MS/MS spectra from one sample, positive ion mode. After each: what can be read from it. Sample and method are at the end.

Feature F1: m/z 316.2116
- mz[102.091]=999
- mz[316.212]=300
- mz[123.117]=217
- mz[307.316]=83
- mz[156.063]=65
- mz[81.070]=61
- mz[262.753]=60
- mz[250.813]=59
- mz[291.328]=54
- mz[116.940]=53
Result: Ion C16H30NO5+, likely [M+H]+ of C16H29NO5; structure open. This scan alone may not settle the call. (p = 0.83). Observed at 2.0 min.

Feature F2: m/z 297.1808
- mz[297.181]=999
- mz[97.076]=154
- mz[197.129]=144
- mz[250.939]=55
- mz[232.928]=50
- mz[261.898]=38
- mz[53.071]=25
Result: Tentative composition C15H25N2O4+. (p = 0.63). Observed at 2.1 min.

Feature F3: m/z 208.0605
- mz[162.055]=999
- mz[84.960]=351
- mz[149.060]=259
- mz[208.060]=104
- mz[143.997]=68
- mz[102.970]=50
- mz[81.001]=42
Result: Neutral losses: CH2O2 to 162.055. Ion C10H10NO4+, likely [M+H]+ of C10H9NO4; structure open. (p = 0.89). Observed at 2.1 min.

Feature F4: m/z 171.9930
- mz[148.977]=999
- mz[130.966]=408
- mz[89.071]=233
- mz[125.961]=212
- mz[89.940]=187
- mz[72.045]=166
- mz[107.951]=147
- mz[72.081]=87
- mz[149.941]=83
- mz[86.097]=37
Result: Likely inorganic or metal-containing ion. (p = 0.80). Observed at 2.2 min.

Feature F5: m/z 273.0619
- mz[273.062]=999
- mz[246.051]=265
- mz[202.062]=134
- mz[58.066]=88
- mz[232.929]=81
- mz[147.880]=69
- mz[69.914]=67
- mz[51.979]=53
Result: Neutral losses: HCN to 246.051. Tentative composition C12H9N4O4+. Likely class: Pteridines and derivatives. (p = 0.63). Observed at 2.3 min.
Structure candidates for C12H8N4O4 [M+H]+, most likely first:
  5-methyl-[1,3]benzodioxolo[5,6-g]pteridine-7,9-dione, Cn1c2nc(=O)[nH]c(=O)c-2nc2cc3c(cc21)OCO3 (18%)
  7-methyl-2,4-dioxo-1H-benzo[g]pteridine-8-carboxylic acid, Cc1cc2nc3c(=O)[nH]c(=O)[nH]c3nc2cc1C(=O)O (8%)
  8-methyl-2,4-dioxo-1H-benzo[g]pteridine-7-carboxylic acid, Cc1cc2nc3[nH]c(=O)[nH]c(=O)c3nc2cc1C(=O)O (5%)
  not listed (69%)

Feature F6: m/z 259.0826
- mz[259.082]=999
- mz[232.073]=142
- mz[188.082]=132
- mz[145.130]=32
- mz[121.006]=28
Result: Neutral losses: HCN to 232.073. Ion C12H11N4O3+, likely [M+H]+ of C12H10N4O3; structure open. Likely class: Pteridines and derivatives. This scan alone may not settle the call. (p = 0.91). Observed at 2.3 min.
Structure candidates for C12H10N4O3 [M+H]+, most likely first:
  8-methoxy-7-methyl-1H-benzo[g]pteridine-2,4-dione, COc1cc2nc3[nH]c(=O)[nH]c(=O)c3nc2cc1C (9%)
  11-hydroxylumichrome, Cc1cc2nc3[nH]c(=O)[nH]c(=O)c3nc2cc1CO (6%)
  not listed (85%)

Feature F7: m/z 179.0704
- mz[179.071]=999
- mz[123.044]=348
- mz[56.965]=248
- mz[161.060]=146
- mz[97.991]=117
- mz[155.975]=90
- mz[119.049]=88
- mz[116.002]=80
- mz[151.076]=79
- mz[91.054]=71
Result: Neutral losses: H2O to 161.060, CO to 151.076, C2H4O2 to 119.049. Ion C10H11O3+, likely [M+H]+ of C10H10O3; structure open. (p = 0.76). Observed at 2.3 min.
Structure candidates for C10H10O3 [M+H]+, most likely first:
  5,6-dihydroxy-2-methyl-2,3-dihydroinden-1-one, CC1Cc2cc(O)c(O)cc2C1=O (9%)
  Coniferyl aldehyde, COc1cc(C=CC=O)ccc1O (5%)
  not listed (86%)

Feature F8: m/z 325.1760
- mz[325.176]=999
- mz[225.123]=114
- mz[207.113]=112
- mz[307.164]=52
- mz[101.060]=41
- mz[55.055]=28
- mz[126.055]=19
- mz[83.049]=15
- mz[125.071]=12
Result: Neutral losses: H2O to 307.164. Tentative composition C16H25N2O5+. This scan alone may not settle the call. (p = 0.79). Observed at 2.4 min.

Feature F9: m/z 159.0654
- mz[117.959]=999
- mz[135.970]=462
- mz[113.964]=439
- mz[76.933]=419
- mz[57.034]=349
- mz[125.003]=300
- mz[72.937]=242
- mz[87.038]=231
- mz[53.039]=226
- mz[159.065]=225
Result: Tentative composition C7H11O4+. This scan alone may not settle the call. Observed at 2.4 min.

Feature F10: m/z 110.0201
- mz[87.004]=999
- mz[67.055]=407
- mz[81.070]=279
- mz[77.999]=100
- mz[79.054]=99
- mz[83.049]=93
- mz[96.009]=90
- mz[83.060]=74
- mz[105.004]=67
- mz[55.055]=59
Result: Reads as magnesium adduct ion (MgC2H4N3O+). This scan alone may not settle the call. (p = 0.90). Observed at 2.4 min.

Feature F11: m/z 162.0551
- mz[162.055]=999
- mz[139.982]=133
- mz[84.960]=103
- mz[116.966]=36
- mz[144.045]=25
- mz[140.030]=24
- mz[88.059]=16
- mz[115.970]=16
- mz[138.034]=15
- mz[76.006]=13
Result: Neutral losses: H2O to 144.045. Tentative composition C9H8NO2+. Observed at 2.5 min.

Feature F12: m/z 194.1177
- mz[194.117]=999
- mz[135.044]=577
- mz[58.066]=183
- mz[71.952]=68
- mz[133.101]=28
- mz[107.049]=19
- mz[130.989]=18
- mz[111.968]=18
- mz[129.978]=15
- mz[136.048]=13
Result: Neutral losses: C3H9N to 135.044. Tentatively (4-carboxyphenyl)methyl-trimethylazanium, C[N+](C)(C)Cc1ccc(C(=O)O)cc1 (C11H16NO2, [M]+). (p = 0.57). Observed at 2.5 min.
Structure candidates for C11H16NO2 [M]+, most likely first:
  (4-carboxyphenyl)methyl-trimethylazanium, C[N+](C)(C)Cc1ccc(C(=O)O)cc1 (57%)
  (3-carboxyphenyl)methyl-trimethylazanium, C[N+](C)(C)Cc1cccc(C(=O)O)c1 (6%)
  not listed (37%)

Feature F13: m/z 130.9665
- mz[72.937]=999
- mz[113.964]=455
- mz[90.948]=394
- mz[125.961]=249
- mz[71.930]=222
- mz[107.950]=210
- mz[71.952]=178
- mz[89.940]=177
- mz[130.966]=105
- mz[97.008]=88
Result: Likely inorganic or metal-containing ion. (p = 0.80). Observed at 2.5 min.

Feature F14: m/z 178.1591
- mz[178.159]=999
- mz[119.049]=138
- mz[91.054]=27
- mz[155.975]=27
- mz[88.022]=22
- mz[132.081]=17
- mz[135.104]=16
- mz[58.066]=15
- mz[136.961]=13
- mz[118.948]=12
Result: Tentative composition C12H20N+. Observed at 2.5 min.

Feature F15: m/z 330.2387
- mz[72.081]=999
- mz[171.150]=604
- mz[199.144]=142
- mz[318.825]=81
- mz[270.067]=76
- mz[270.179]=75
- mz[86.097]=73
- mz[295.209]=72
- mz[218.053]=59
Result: Ion C16H32N3O4+, likely [M+H]+ of C16H31N3O4; structure open. (p = 0.97). Observed at 2.5 min.
Structure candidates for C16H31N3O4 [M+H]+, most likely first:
  Val-Val-Leu, CC(C)CC(NC(=O)C(NC(=O)C(N)C(C)C)C(C)C)C(=O)O (29%)
  Val-Val-Ile, CCC(C)C(NC(=O)C(NC(=O)C(N)C(C)C)C(C)C)C(=O)O (18%)
  not listed (53%)

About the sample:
Organism: Rattus
MS platform: Q Exactive
Study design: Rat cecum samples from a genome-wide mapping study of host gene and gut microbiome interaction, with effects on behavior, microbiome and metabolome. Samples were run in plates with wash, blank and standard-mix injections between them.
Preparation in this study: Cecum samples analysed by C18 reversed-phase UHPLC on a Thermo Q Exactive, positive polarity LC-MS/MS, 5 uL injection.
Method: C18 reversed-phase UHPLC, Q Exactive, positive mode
Material: cecum
Title: SEED - Rat Cecum
